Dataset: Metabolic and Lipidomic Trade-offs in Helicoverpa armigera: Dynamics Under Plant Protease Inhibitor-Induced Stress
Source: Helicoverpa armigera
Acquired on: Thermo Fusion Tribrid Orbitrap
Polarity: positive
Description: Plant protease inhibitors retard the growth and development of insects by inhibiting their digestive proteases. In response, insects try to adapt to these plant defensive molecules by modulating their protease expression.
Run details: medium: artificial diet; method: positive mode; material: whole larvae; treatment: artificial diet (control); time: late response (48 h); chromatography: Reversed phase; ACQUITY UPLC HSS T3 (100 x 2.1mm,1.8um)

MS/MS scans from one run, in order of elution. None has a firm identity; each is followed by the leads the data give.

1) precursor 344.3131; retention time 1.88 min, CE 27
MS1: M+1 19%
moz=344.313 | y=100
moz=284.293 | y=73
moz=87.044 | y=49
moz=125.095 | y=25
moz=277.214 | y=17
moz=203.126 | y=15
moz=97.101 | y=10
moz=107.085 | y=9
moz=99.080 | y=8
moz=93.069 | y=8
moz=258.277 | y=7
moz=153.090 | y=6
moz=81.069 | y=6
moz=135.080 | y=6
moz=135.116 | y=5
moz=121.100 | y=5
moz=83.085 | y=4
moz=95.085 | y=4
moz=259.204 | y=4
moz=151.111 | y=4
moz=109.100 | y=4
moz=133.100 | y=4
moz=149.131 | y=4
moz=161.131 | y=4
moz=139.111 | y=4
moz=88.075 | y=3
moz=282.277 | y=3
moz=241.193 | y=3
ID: Tentative composition C20H42NO3+. (p = 0.72).
Fragment ions: 81.069: C6H9+; 83.085: C6H11+; 87.044: C4H7O2+; 88.075: C4H10NO+; 93.069: C7H9+; 95.085: C7H11+; 97.101: C7H13+; 99.080: C6H11O+; 107.085: C8H11+; 109.100: C8H13+; 121.100: C9H13+; 125.095: C8H13O+; 133.100: C10H13+; 135.080: C9H11O+; 135.116: C10H15+; 139.111: C9H15O+; 149.131: C11H17+; 151.111: C10H15O+; 153.090: C9H13O2+; 161.131: C12H17+; 258.277: C16H36NO+ (loss of C4H6O2); 282.277: C18H36NO+ (loss of C2H6O2); 284.293: C18H38NO+ (loss of C2H4O2); 344.313: C20H42NO3+ precursor

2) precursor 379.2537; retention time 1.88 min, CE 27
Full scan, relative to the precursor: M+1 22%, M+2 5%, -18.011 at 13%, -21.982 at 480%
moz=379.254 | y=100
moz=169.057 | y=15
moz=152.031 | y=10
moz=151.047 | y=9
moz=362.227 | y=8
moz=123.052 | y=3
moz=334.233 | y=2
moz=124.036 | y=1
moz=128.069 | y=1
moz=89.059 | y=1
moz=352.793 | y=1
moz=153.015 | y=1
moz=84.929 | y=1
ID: [M+Na]+ of C19H36N2O4; a weak lead is Gln-C14:0, CCCCCCCCCCCCCC(=O)NC(CCC(N)=O)C(=O)O or something close to it. (p = 0.56).
Ranked candidates for C19H36N2O4 [M+Na]+: Gln-C14:0, CCCCCCCCCCCCCC(=O)NC(CCC(N)=O)C(=O)O: 18%; other: 82%
Fragment ions: 123.052: C4H8N2NaO+; 124.036: C4H7NNaO2+; 128.069: C6H10NO2+; 151.047: C5H8N2NaO2+; 152.031: C5H7NNaO3+; 169.057: C5H10N2NaO3+; 334.233: C18H33NNaO3+ (loss of CH3NO); 362.227: C19H33NNaO4+ (loss of NH3); 379.254: C19H36N2NaO4+ precursor

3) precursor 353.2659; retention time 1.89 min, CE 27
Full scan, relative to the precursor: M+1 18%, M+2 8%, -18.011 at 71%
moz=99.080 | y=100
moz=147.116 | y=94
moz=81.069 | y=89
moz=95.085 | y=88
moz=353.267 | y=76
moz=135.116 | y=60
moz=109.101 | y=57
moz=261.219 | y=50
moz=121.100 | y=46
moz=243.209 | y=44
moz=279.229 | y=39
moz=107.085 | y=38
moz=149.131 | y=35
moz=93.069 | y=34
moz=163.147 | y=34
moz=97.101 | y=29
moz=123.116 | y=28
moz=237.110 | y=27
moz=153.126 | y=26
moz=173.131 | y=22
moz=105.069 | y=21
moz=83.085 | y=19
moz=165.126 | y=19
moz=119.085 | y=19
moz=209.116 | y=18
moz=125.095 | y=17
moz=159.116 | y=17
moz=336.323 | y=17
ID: C21H37O4+; most likely C21H38O5 as [M+H-H2O]+. No structure assigned. (p = 0.73).
Fragment ions: 81.069: C6H9+; 83.085: C6H11+; 93.069: C7H9+; 95.085: C7H11+; 97.101: C7H13+; 99.080: C6H11O+; 105.069: C8H9+; 107.085: C8H11+; 109.101: C8H13+; 119.085: C9H11+; 121.100: C9H13+; 123.116: C9H15+; 125.095: C8H13O+; 135.116: C10H15+; 147.116: C11H15+; 149.131: C11H17+; 153.126: C10H17O+; 159.116: C12H15+; 163.147: C12H19+; 165.126: C11H17O+; 173.131: C13H17+; 209.116: C12H17O3+; 243.209: C18H27+; 261.219: C18H29O+ (loss of C3H8O3); 279.229: C18H31O2+ (loss of C3H6O2); 353.267: C21H37O4+ precursor

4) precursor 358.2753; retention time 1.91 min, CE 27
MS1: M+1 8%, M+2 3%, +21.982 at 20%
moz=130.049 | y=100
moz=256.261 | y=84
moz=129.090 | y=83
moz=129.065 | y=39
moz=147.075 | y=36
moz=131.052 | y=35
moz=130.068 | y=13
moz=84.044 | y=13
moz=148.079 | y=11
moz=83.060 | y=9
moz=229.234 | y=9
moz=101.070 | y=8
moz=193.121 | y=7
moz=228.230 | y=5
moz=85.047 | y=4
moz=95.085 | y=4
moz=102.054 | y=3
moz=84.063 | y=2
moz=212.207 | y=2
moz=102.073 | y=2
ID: [M+H]+ of C19H36N2O4; a weak lead is Gln-C14:0, CCCCCCCCCCCCCC(=O)NC(CCC(N)=O)C(=O)O or something close to it. What was isolated is the M+1 isotope of that ion. (p = 0.50)

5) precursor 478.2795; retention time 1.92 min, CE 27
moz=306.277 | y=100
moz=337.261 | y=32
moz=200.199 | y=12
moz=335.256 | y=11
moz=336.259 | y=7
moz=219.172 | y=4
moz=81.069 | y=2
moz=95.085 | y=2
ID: Candidate ion formulas, none certain: C26H40NO7+ (score 0.67, explains 92%); C24H41NNaO7+ (score 0.12, explains 100%). Top candidate: [M+H]+ of C26H39NO7. Assuming C26H40NO7+: fragments: 335.256 C21H35O3+, 306.277 C20H36NO+, 200.199 C12H26NO+. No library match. The spectrum may be mixed.

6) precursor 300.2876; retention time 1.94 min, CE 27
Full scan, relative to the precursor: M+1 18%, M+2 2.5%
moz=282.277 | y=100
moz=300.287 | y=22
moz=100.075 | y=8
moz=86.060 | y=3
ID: Tentatively the lipid SPB 18:1;O2 (C18H37NO2, [M+H]+). (p = 0.59).
Fragment ions: 100.075: C5H10NO+; 282.277: C18H36NO+ (loss of H2O); 300.287: C18H38NO2+ precursor

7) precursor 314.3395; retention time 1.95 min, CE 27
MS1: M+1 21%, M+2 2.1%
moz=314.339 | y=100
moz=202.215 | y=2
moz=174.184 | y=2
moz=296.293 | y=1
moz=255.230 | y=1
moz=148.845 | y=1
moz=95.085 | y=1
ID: Tentative composition C20H44NO+. (p = 0.75).
Fragment ions: 95.085: C7H11+; 174.184: C10H24NO+; 202.215: C12H28NO+; 314.339: C20H44NO+ precursor

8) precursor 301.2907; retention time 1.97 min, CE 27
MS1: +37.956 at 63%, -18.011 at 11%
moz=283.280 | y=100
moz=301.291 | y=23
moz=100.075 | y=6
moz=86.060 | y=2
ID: Tentative composition C18H38NO2+. What was isolated is the M+1 isotope of that ion.

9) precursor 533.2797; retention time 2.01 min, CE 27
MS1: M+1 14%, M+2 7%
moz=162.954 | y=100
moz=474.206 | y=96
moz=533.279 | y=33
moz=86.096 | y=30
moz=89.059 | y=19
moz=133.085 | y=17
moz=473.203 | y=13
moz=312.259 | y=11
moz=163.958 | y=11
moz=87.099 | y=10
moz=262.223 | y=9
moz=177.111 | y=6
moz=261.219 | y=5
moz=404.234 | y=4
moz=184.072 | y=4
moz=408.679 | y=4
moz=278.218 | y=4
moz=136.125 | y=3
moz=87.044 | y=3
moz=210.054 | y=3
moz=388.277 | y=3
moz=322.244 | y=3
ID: Neutral losses: C3H9N to 474.206. Low-mass fragments fit 89.059 C4H9O2+, 86.096 C5H12N+. Possible markers: 89.059 (polyethylene glycol unit). Formula: undetermined. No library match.

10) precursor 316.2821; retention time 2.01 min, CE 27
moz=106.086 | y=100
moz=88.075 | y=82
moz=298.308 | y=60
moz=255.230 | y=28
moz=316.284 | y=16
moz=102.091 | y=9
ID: C18H38NO3+; most likely C18H37NO3 as [M+H]+. No structure assigned. (p = 0.77) The spectrum may be mixed.
Ranked candidates for C18H37NO3 [M+H]+: N,N-bis(2-hydroxyethyl)tetradecanamide, CCCCCCCCCCCCCC(=O)N(CCO)CCO: 50%; other: 50%
Fragment ions: 88.075: C4H10NO+; 102.091: C5H12NO+; 106.086: C4H12NO2+; 255.230: C16H31O2+ (loss of C2H7NO); 316.284: C18H38NO3+ precursor

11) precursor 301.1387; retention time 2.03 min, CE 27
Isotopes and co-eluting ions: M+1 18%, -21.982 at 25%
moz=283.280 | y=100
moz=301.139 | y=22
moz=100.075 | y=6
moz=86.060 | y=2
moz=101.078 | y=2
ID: Tentative composition C16H22NaO4+. This ion alone may not settle the call. Some main peaks are unassigned, so the spectrum may be mixed.

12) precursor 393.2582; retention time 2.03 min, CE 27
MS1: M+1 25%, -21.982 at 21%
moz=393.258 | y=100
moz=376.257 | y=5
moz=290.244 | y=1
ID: Tentatively the lipid MG 18:2;O (C21H38O5, [M+Na]+). This ion alone may not settle the call. (p = 0.53)

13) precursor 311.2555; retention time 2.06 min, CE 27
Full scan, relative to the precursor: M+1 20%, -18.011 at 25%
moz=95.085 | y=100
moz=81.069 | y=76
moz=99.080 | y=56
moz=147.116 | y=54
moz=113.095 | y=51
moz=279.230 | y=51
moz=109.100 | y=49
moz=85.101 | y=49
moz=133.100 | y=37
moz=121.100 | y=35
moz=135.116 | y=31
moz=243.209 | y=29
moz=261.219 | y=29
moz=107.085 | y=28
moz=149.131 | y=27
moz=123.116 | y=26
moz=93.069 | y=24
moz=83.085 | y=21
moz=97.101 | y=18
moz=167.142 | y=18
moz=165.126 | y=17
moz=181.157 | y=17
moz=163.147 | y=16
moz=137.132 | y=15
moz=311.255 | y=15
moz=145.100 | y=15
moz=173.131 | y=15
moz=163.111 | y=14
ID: Tentatively the lipid FA 18:2;O methyl ester (C19H34O3, [M+H]+). (p = 0.52).
Fragment ions: 81.069: C6H9+; 83.085: C6H11+; 85.101: C6H13+; 93.069: C7H9+; 95.085: C7H11+; 97.101: C7H13+; 99.080: C6H11O+; 107.085: C8H11+; 109.100: C8H13+; 113.095: C7H13O+; 121.100: C9H13+; 123.116: C9H15+; 133.100: C10H13+; 135.116: C10H15+; 137.132: C10H17+; 145.100: C11H13+; 147.116: C11H15+; 149.131: C11H17+; 163.111: C11H15O+; 163.147: C12H19+; 165.126: C11H17O+; 167.142: C11H19O+; 181.157: C12H21O+; 243.209: C18H27+ (loss of CH8O3); 261.219: C18H29O+ (loss of CH6O2); 279.230: C18H31O2+ (loss of CH4O); 311.255: C19H35O3+ precursor

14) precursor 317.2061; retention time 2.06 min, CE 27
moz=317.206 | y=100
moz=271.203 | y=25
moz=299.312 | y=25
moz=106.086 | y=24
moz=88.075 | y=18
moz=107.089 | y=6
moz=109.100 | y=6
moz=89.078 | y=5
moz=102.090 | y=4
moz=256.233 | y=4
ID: Tentative composition C18H30NaO3+. This ion alone may not settle the call. The spectrum may be mixed.

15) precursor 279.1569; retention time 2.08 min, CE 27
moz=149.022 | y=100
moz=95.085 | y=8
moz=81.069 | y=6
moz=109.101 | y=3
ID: C16H23O4+; most likely C16H22O4 as [M+H]+. No structure assigned. (p = 0.98) The spectrum may be mixed.
Ranked candidates for C16H22O4 [M+H]+: Dibutyl phthalate, CCCCOC(=O)c1ccccc1C(=O)OCCCC: 30%; Diisobutyl phthalate, CC(C)COC(=O)c1ccccc1C(=O)OCC(C)C: 7%; MEHP, CCCCC(CC)COC(=O)c1ccccc1C(=O)O: 5%; other: 58%
Fragment ions: 81.069: C6H9+; 95.085: C7H11+; 149.022: C8H5O3+

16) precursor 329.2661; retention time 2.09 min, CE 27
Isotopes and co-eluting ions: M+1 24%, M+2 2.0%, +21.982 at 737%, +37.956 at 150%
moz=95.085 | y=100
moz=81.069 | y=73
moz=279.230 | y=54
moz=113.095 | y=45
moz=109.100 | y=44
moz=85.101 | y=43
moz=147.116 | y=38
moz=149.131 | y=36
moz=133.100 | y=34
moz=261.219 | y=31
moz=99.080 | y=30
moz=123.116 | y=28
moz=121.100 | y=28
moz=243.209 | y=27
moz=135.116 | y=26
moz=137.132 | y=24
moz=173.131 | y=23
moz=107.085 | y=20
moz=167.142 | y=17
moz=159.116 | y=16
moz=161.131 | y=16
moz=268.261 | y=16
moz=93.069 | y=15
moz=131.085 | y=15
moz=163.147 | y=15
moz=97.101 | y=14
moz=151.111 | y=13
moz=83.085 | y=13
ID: Tentatively the lipid FA 18:1;O2 methyl ester (C19H36O4, [M+H]+). (p = 0.69).
Fragment ions: 81.069: C6H9+; 83.085: C6H11+; 85.101: C6H13+; 93.069: C7H9+; 95.085: C7H11+; 97.101: C7H13+; 99.080: C6H11O+; 107.085: C8H11+; 109.100: C8H13+; 113.095: C7H13O+; 121.100: C9H13+; 123.116: C9H15+; 131.085: C10H11+; 133.100: C10H13+; 135.116: C10H15+; 137.132: C10H17+; 147.116: C11H15+; 149.131: C11H17+; 151.111: C10H15O+; 159.116: C12H15+; 161.131: C12H17+; 163.147: C12H19+; 167.142: C11H19O+; 173.131: C13H17+; 243.209: C18H27+ (loss of CH10O4); 261.219: C18H29O+ (loss of CH8O3); 279.230: C18H31O2+ (loss of CH6O2)

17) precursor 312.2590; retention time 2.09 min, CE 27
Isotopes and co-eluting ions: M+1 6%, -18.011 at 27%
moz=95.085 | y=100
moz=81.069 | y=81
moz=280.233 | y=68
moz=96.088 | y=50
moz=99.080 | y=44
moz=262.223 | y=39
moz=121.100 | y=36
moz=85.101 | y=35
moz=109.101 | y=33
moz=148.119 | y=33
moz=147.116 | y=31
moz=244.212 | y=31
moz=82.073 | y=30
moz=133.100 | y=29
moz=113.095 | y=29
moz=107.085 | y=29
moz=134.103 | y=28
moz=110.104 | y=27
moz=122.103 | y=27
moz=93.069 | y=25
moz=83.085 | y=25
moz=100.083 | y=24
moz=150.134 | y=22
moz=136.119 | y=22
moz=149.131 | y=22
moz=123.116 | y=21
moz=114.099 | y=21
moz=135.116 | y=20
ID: Tentative composition C19H35O3+. What was isolated is the M+1 isotope of that ion. (p = 0.67)

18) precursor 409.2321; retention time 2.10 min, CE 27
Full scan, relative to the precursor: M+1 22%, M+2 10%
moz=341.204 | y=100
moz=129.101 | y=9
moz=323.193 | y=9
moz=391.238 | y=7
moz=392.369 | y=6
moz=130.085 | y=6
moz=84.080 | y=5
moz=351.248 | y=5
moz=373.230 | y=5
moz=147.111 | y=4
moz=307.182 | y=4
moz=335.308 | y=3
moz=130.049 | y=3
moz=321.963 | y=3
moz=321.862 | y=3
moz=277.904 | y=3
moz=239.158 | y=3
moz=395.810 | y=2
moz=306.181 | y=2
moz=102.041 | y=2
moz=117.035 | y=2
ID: Low-mass fragments fit 84.080 C5H10N+. Candidate ion formulas, none certain: C21H33N2O6+ (score 0.15, explains 68%). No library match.

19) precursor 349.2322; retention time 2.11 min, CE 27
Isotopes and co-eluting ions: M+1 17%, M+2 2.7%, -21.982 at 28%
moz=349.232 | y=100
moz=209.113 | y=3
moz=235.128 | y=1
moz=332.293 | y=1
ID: Tentative composition C19H34NaO4+. This scan alone may not settle the call. (p = 0.69).
Fragment ions: 209.113: C10H18NaO3+; 235.128: C12H20NaO3+; 349.232: C19H34NaO4+ precursor
